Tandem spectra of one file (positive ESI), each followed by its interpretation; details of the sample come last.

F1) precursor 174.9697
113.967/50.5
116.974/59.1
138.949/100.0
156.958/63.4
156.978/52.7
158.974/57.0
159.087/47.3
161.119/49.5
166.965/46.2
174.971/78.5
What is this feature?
Likely inorganic or metal-containing ion. This scan alone may not settle the call. RT = 0.8 min

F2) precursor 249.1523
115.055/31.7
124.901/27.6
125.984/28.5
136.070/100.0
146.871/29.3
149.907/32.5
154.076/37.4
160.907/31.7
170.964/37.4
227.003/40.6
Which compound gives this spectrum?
Ion formula probably C14H22N2P+. This scan alone may not settle the call. Some main peaks are unassigned, so the spectrum may be mixed. RT = 1.5 min

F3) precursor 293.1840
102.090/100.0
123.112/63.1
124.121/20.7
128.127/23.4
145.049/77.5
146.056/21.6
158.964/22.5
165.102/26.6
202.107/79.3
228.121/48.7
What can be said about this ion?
Ion formula probably C16H25N2O3+. This scan alone may not settle the call. Some main peaks are unassigned, so the spectrum may be mixed. RT = 3.0 min

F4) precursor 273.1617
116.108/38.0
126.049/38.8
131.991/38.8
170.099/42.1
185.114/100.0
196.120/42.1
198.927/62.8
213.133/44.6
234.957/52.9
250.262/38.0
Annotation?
Ion formula C16H21N2O2+; adduct and structure open. This scan alone may not settle the call. Some main peaks are unassigned, so the spectrum may be mixed. RT = 3.3 min

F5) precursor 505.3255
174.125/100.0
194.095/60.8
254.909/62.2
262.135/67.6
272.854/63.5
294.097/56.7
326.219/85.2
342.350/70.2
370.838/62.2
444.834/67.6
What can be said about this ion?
Ion formula probably C26H46N2NaO6+. Another ion of the same compound would help confirm this. RT = 4.4 min

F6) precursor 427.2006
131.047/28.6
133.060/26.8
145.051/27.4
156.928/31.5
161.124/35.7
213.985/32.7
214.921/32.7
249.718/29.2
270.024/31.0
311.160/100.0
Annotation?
Ion formula probably C27H27N2O3+. This scan alone may not settle the call. Some main peaks are unassigned, so the spectrum may be mixed. RT = 5.0 min

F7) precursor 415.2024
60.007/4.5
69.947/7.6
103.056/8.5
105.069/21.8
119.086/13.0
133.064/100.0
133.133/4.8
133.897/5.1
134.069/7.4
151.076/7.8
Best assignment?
Ion formula probably C26H27N2O3+. This scan alone may not settle the call. RT = 5.5 min.
Assigned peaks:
- 60.007 CH2NO2+
- 103.056 C8H7+
- 105.069 C8H9+
- 119.086 C9H11+
- 133.064 C9H9O+
- 133.133 C6H17N2O+
- 151.076 C9H11O2+

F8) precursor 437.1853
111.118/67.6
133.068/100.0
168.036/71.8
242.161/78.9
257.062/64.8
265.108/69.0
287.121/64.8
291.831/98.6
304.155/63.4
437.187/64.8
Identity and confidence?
Ion formula probably C26H26N2NaO3+. Another ion of the same compound would help confirm this. Some main peaks are unassigned, so the spectrum may be mixed. RT = 5.5 min

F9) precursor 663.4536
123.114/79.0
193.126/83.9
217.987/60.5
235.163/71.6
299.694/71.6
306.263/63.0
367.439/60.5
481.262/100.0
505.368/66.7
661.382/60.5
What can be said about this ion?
Ion formula probably C42H64O4P+. This scan alone may not settle the call. RT = 6.5 min

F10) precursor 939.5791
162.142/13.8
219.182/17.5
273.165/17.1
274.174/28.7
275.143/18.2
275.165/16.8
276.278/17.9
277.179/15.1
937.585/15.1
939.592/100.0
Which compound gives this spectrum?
Ion formula probably C56H86NaO6P2+. Another ion of the same compound would help confirm this. RT = 8.3 min

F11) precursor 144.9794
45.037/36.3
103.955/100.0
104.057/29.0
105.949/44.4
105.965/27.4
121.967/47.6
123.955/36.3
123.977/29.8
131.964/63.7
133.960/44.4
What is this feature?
Likely inorganic or metal-containing ion. This scan alone may not settle the call. RT = 8.6 min

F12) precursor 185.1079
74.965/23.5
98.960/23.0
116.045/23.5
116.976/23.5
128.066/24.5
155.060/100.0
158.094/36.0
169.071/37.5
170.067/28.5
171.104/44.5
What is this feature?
Ion formula probably C12H13N2+. Some main peaks are unassigned, so the spectrum may be mixed. RT = 8.9 min

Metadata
MS platform: maXis
Preparation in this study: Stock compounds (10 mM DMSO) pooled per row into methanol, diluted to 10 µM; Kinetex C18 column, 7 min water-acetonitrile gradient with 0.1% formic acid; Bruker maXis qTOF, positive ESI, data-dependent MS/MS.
Extract: methanol
Dose: 10 µM
Run type: standard
Study: NIH Pharmacologically Active Library
Repository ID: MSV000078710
